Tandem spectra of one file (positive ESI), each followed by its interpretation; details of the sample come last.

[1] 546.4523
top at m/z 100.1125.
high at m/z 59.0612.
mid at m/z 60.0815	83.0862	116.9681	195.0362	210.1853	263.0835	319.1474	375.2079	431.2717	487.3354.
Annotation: Low-mass fragments fit 100.1125 C6H14N+, 83.0862 C6H11+, 60.0815 C3H10N+. Tentative formulas, best first: C34H60NO4+, score 0.45. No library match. Elutes at 8.4 min.

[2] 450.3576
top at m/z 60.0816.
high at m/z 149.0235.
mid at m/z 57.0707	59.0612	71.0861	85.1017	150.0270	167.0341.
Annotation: Tentative composition C27H48NO4+. This ion alone may not settle the call. (p = 0.83). Elutes at 8.4 min.
Peak assignments: 167.0341 C8H7O4+; 149.0235 C8H5O3+; 85.1017 C6H13+; 71.0861 C5H11+; 57.0707 C4H9+

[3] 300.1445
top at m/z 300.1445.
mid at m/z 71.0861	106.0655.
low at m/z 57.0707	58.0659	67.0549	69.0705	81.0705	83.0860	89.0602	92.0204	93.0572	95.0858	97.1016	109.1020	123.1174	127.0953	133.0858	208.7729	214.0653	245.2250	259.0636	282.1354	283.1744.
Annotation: Tentative composition C14H22NO6+. A better scan would help confirm this. (p = 0.78). Elutes at 8.4 min.
Peak assignments: 300.1445 C14H22NO6+ precursor; 282.1354 C14H20NO5+; 133.0858 C6H13O3+; 123.1174 C9H15+; 109.1020 C8H13+; 106.0655 C7H8N+; 97.1016 C7H13+; 95.0858 C7H11+; 89.0602 C4H9O2+; 83.0860 C6H11+; 81.0705 C6H9+; 71.0861 C5H11+; 69.0705 C5H9+; 67.0549 C5H7+; 58.0659 C3H8N+; 57.0707 C4H9+

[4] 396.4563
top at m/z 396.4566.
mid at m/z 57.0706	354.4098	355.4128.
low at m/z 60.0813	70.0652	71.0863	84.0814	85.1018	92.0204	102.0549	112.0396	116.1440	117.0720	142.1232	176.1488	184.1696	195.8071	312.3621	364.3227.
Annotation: C27H58N+; most likely C27H57N as [M+H]+. No structure assigned. Likely class: Organonitrogen compounds. (p = 0.72). Elutes at 8.4 min.
Ranked candidates for C27H58N [M]+: CCCCCCCCCCCCCCCCCCCC[N+](C)(C(C)C)C(C)C (in silico) 10%; not listed 90%
Peak assignments: 396.4566 C27H58N+ precursor; 354.4098 C24H52N+; 116.1440 C7H18N+; 85.1018 C6H13+; 71.0863 C5H11+; 60.0813 C3H10N+; 57.0706 C4H9+

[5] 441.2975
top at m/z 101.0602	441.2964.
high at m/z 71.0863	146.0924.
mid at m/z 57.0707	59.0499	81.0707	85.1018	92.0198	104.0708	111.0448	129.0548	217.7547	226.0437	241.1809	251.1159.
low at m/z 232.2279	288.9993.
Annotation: Likely Diisononyl phthalate, CC(C)CCCCCCOC(=O)c1ccccc1C(=O)OCCCCCCC(C)C or a close isomer (C26H42O4, [M+Na]+). This ion alone may not settle the call. (p = 0.73). Elutes at 8.4 min.
Peak assignments: 441.2964 C26H42NaO4+ precursor; 241.1809 C14H25O3+; 129.0548 C6H9O3+; 111.0448 C6H7O2+; 101.0602 C5H9O2+; 85.1018 C6H13+; 81.0707 C6H9+; 71.0863 C5H11+; 59.0499 C3H7O+; 57.0707 C4H9+

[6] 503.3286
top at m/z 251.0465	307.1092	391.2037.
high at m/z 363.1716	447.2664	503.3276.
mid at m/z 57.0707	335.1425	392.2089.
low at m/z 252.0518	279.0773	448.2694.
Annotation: Ion formula C30H48O4P+; adduct and structure open. Likely class: Organic phosphoric acids and derivatives. (p = 0.97). Elutes at 8.4 min.
Peak assignments: 503.3276 C30H48O4P+ precursor; 447.2664 C26H40O4P+; 391.2037 C22H32O4P+; 335.1425 C18H24O4P+; 307.1092 C16H20O4P+; 57.0707 C4H9+

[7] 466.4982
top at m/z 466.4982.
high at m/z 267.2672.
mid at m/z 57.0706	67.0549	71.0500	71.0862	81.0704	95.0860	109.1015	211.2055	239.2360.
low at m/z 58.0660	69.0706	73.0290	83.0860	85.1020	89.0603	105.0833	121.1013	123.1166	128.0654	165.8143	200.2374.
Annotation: C31H64NO+; most likely C31H64NO as [M]+. No structure assigned. (p = 0.79). Elutes at 8.5 min.
Ranked candidates for C31H64NO [M]+: CCCCCCCCCCCCCC(=O)CCCC[N+](C)(C)CCCCCCCCCCC (in silico) 17%; not listed 83%
Peak assignments: 466.4982 C31H64NO+ precursor; 211.2055 C14H27O+; 200.2374 C13H30N+; 123.1166 C9H15+; 121.1013 C9H13+; 109.1015 C8H13+; 95.0860 C7H11+; 85.1020 C6H13+; 83.0860 C6H11+; 81.0704 C6H9+; 71.0862 C5H11+; 71.0500 C4H7O+; 69.0706 C5H9+; 67.0549 C5H7+; 58.0660 C3H8N+; 57.0706 C4H9+

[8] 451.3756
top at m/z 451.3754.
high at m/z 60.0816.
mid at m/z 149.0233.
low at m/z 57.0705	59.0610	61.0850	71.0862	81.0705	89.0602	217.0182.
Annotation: Low-mass fragments fit 89.0602 C4H9O2+, 71.0862 C5H11+. No formula scored well. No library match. Elutes at 8.5 min.

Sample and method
Source: Homo sapiens
Instrument: Q-Exactive MS
Study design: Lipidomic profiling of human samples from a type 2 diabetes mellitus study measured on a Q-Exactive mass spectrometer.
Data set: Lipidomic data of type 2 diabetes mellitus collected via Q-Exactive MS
